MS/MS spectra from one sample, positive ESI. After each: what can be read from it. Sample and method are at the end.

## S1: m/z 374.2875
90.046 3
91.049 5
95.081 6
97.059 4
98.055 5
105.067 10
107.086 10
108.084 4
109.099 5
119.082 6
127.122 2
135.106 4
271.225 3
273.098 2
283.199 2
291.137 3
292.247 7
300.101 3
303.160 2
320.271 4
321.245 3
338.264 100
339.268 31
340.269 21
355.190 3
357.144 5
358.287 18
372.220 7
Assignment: Best ion formula, uncertain: C20H40NO5+. RT = 15.0 min.
Annotated peaks: m/z 107.086 C8H11+; m/z 109.099 C8H13+; m/z 292.247 C15H34NO4+ loss of C5H6O; m/z 338.264 C20H36NO3+ loss of 2 H2O

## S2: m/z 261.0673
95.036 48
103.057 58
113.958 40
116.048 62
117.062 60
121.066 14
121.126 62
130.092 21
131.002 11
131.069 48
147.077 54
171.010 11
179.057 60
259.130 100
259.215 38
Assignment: Best ion formula, uncertain: C16H9N2O2+. This ion alone may not settle the call. Much of the strong signal is not assigned to this ion. RT = 15.0 min

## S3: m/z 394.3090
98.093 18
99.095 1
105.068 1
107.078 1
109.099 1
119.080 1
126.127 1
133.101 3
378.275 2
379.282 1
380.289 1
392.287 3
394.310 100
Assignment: The ion is C27H40NO+. RT = 15.0 min

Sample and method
Sample origin: Bacteria (unidentified marine isolate)
Mass spectrometer: micrOTOF-Q II
Material: bacterial culture extract
Method: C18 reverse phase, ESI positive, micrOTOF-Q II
Extract: ethyl acetate
Insecticidal activity class: C
Medium: A1 liquid medium
Dataset: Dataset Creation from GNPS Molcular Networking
